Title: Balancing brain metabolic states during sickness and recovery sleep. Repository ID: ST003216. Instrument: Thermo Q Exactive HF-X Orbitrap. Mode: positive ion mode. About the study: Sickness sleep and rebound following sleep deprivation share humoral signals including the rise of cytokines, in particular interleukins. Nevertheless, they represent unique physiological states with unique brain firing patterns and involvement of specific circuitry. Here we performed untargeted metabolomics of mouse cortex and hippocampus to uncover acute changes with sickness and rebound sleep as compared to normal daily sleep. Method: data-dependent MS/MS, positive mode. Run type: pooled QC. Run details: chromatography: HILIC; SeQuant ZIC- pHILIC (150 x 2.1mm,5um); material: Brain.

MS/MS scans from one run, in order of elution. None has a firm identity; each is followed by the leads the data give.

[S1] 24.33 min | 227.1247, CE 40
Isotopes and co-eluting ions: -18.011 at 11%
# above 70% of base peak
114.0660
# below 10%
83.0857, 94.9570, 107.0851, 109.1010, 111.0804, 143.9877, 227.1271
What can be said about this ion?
Possibly a dimer of the ion at 114.0660. Tentative formulas, best first: C8H15N6O2+ (score 0.28, explains 82%). Small ions: 114.0660 C4H8N3O+.

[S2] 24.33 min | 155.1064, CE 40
# above 70% of base peak
98.9841, 114.0912
# 30-70%
83.0493 [C5H7O+ (loss of C4H8O)], 95.0859 [C7H11+ (loss of C2H4O2)], 109.1010 [C8H13+ (loss of CH2O2)], 111.0442 [C6H7O2+ (loss of C3H8)], 113.0601 [C6H9O2+ (loss of C3H6)]
# 10-30%
55.0545 [C4H7+], 67.0545 [C5H7+ (loss of C4H8O2)], 81.0702 [C6H9+ (loss of C3H6O2)], 99.0442 [C5H7O2+ (loss of C4H8)], 127.0756 [C7H11O2+ (loss of C2H4)], 137.0961 [C9H13O+ (loss of H2O)], 155.1056 [precursor]
Which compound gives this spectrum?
Likely formula C9H14O2 ([M+H]+, ion C9H15O2+). Estimated probability 0.88. The spectrum may be mixed.

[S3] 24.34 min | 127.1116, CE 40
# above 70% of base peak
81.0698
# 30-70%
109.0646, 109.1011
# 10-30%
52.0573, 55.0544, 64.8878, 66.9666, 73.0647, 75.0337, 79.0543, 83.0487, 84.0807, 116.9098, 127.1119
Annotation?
Mass differences fit H2O to 109.1011, C2H6O to 81.0698. Small ions: 109.1011 C8H13+, 84.0807 C5H10N+, 83.0487 C5H7O+, 81.0698 C6H9+, 73.0647 C4H9O+, 55.0544 C4H7+. Often a marker: 84.0807 (lysine or pipecolate immonium); isomers are possible. The spectrum may be mixed.

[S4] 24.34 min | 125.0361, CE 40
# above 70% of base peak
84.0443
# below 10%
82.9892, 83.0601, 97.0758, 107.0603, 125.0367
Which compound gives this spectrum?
Tentative composition C3H10O3P+. The spectrum may be mixed.

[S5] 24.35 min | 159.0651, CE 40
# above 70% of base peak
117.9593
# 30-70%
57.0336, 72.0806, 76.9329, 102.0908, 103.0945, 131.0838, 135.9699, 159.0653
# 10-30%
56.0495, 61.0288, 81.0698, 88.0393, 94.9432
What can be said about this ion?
Tentative composition C7H11O4+. Much of the strong signal is not assigned to this ion. The spectrum may be mixed.

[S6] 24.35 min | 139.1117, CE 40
# above 70% of base peak
139.1116 [precursor]
# 30-70%
69.0334 [C4H5O+ (loss of C5H10)], 111.0915, 121.0395
# 10-30%
81.0698 [C6H9+ (loss of C3H6O)], 83.0492 [C5H7O+ (loss of C4H8)], 93.0697 [C7H9+ (loss of C2H6O)], 95.0853 [C7H11+ (loss of C2H4O)], 97.0646 [C6H9O+ (loss of C3H6)], 98.0961, 111.0556, 121.0649, 121.1005 [C9H13+ (loss of H2O)]
# below 10%
111.0808 [C7H11O+ (loss of C2H4)]
What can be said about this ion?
The ion is C9H15O+. Estimated probability 1.00. The spectrum may be mixed.
Candidates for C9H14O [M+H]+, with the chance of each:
  Isophorone, CC1=CC(=O)CC(C)(C)C1, p=0.38
  3,4,5-trimethylcyclohex-2-en-1-one, CC1=CC(=O)CC(C)C1C, p=0.08
  3,6-dimethylcyclohept-2-en-1-one, CC1=CC(=O)CC(C)CC1, p=0.04
  5-ethyl-3-methylcyclohex-2-en-1-one, CCC1CC(=O)C=C(C)C1, p=0.04
  something else, p=0.46

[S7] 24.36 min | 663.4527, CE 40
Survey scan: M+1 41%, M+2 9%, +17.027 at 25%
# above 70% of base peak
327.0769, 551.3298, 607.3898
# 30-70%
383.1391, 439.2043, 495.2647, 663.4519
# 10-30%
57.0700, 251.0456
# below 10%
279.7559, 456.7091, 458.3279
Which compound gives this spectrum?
Mass differences fit C4H8 to 607.3898. Small ions: 57.0700 C4H9+.

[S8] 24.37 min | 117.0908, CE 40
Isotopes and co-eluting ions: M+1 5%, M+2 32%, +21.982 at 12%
# above 70% of base peak
59.0492 [C3H7O+ (loss of C3H6O)]
# below 10%
94.1238
What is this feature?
The ion is C6H13O2+. This scan alone may not settle the call. Estimated probability 0.98.
